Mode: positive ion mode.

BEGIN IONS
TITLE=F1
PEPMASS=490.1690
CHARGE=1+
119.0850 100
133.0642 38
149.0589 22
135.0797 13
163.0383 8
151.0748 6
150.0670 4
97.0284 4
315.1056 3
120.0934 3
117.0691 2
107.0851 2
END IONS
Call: Tentative formulas, best first: C24H28NO10+ (score 0.72, explains 88%). If C24H28NO10+: main product ions: 163.0383 C9H7O3+, 151.0748 C9H11O2+, 149.0589 C9H9O2+, 135.0797 C9H11O+, 133.0642 C9H9O+, 119.0850 C9H11+, 97.0284 C5H5O2+. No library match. Elutes at 515 s.

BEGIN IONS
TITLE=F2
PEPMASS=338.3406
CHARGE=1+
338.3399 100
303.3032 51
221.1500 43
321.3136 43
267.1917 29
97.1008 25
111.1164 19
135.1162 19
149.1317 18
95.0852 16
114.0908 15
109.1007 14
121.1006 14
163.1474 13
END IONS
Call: A weak lead: FA 22:1 amide, C22H43NO, [M+H]+. Confidence 0.53. Elutes at 517 s.
Peak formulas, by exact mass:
m/z 95.0852 C7H11+
m/z 97.1008 C7H13+
m/z 109.1007 C8H13+
m/z 111.1164 C8H15+
m/z 114.0908 C6H12NO+
m/z 121.1006 C9H13+
m/z 135.1162 C10H15+
m/z 149.1317 C11H17+ loss of C11H27NO
m/z 163.1474 C12H19+ loss of C10H25NO
m/z 303.3032 C22H39+ loss of H2O + NH3
m/z 321.3136 C22H41O+ loss of NH3
m/z 338.3399 C22H44NO+ precursor

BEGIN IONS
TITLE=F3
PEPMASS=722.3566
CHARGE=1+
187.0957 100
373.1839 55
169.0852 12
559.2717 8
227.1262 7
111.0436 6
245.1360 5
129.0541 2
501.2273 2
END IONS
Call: Ion C33H56NO16+, likely [M+NH4]+ of C33H52O16; structure open. Class: Carboxylic acids and derivatives. Confidence 0.83. Elutes at 519 s.
Peak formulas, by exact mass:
m/z 111.0436 C6H7O2+
m/z 169.0852 C9H13O3+
m/z 187.0957 C9H15O4+
m/z 227.1262 C12H19O4+
m/z 373.1839 C18H29O8+
m/z 559.2717 C27H43O12+ loss of C6H13NO4

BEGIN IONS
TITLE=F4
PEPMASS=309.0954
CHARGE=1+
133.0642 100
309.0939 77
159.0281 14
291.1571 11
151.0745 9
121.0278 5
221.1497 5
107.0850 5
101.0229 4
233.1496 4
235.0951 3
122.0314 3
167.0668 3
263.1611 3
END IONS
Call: Ion C15H17O7+, likely [M+H]+ of C15H16O7; structure open. Confidence 0.79. Elutes at 521 s.
Peak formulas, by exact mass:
m/z 101.0229 C4H5O3+
m/z 107.0850 C8H11+
m/z 121.0278 C7H5O2+ loss of C8H12O5
m/z 133.0642 C9H9O+ loss of C6H8O6
m/z 151.0745 C9H11O2+ loss of C6H6O5
m/z 159.0281 C6H7O5+ loss of C9H10O2
m/z 309.0939 C15H17O7+ precursor

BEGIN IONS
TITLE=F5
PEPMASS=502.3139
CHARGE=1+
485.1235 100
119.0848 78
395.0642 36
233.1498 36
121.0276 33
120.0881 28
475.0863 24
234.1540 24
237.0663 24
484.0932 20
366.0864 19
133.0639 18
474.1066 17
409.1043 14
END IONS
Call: By mass alone: 119.0848 C9H11+. No formula scored well. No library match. Elutes at 522 s.

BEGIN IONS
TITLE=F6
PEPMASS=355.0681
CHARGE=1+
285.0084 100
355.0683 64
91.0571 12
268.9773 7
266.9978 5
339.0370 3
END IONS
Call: Likely siloxane background ion. Confidence 0.95. Elutes at 530 s.

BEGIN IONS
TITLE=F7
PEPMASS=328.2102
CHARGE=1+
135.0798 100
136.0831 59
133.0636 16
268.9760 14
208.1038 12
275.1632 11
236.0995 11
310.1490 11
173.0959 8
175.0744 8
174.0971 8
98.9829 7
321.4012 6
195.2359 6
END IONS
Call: Tentative composition C17H30NO5+. Confidence 0.54. Elutes at 544 s.
Peak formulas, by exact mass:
m/z 133.0636 C9H9O+ loss of C8H21NO4
m/z 135.0798 C9H11O+ loss of C8H19NO4
m/z 173.0959 C12H13O+ loss of C5H17NO4
m/z 175.0744 C11H11O2+ loss of C6H19NO3
m/z 275.1632 C17H23O3+ loss of 2 H2O + NH3

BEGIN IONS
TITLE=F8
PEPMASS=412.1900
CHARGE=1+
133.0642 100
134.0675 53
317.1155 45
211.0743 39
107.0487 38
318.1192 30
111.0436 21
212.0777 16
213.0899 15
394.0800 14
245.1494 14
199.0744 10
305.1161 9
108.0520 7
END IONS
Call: By mass alone: 111.0436 C6H7O2+, 107.0487 C7H7O+. No formula scored well. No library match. Elutes at 545 s.

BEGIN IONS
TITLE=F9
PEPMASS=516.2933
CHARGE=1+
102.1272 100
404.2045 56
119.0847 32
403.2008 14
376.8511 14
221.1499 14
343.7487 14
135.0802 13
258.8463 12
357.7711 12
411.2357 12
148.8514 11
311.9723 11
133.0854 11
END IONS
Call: By mass alone: 135.0802 C9H11O+, 133.0854 C6H13O3+, 119.0847 C9H11+, 102.1272 C6H16N+. No formula scored well. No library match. Elutes at 553 s.

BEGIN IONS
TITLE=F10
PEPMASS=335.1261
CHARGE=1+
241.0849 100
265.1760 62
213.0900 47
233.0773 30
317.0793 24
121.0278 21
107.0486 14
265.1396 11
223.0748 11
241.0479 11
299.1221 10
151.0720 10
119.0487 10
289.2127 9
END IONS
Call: Tentative composition C21H19O4+. Confidence 0.59. Elutes at 555 s.
Peak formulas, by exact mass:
m/z 107.0486 C7H7O+
m/z 119.0487 C8H7O+
m/z 121.0278 C7H5O2+
m/z 213.0900 C14H13O2+ loss of C7H6O2
m/z 223.0748 C15H11O2+ loss of C6H8O2
m/z 241.0479 C14H9O4+ loss of C7H10
m/z 241.0849 C15H13O3+ loss of C6H6O

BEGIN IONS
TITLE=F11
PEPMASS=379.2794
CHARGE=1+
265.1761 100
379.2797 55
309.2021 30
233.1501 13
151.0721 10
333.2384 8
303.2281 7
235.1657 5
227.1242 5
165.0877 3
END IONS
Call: Tentative formulas, best first: C21H40NaO4+ (score 0.15, explains 100%). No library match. Elutes at 556 s.

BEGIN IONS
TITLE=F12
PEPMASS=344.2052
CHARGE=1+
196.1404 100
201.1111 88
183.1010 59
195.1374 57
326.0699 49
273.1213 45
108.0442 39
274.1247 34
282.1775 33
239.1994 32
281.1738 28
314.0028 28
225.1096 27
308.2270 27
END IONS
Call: Tentative composition C17H30NO6+. This scan alone may not settle the call. Elutes at 558 s.

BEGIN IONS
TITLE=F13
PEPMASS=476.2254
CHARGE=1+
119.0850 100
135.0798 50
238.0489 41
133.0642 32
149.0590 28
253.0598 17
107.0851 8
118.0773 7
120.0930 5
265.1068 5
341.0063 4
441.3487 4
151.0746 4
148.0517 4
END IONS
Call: Tentative formulas, best first: C25H34NO8+ (score 0.81, explains 85%). If C25H34NO8+: fragments: 265.1068 C14H17O5+, 238.0489 C14H8NO3+, 149.0590 C9H9O2+, 135.0798 C9H11O+, 133.0642 C9H9O+, 119.0850 C9H11+, 107.0851 C8H11+. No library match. Elutes at 564 s.

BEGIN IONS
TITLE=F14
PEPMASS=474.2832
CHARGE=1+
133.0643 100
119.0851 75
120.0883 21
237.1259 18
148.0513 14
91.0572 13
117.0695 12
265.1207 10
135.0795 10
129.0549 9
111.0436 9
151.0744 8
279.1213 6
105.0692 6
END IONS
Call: By mass alone: 135.0795 C9H11O+, 119.0851 C9H11+, 117.0695 C9H9+, 111.0436 C6H7O2+, 105.0692 C8H9+. No formula scored well. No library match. Elutes at 572 s.

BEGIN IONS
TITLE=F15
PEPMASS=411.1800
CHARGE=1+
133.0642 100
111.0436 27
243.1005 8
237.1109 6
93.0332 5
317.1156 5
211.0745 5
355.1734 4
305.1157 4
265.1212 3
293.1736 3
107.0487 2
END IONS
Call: Ion C24H27O6+, likely [M+H]+ of C24H26O6; structure open. Confidence 0.73. Elutes at 576 s.
Ranked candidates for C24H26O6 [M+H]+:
CCc1ccc(C(=O)OC2COC3C(OC(=O)c4ccc(CC)cc4)COC23)cc1 (0.49)
none of these (0.51)
Peak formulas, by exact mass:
m/z 93.0332 C6H5O+
m/z 111.0436 C6H7O2+
m/z 133.0642 C9H9O+
m/z 211.0745 C14H11O2+
m/z 237.1109 C13H17O4+ loss of C11H10O2
m/z 243.1005 C15H15O3+ loss of C9H12O3
m/z 317.1156 C21H17O3+ loss of C3H10O3

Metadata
Sample origin: Homo sapiens
MS platform: LTQ Orbitrap Velos
Preparation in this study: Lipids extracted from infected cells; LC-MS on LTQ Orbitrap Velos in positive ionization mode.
Run details: dose: MOI 5; method: lipidomics, positive ionization, LTQ Orbitrap Velos; material: cells; time: 24 h post-infection; treatment: icSARS-CoV infection; strain: 2B4
Project: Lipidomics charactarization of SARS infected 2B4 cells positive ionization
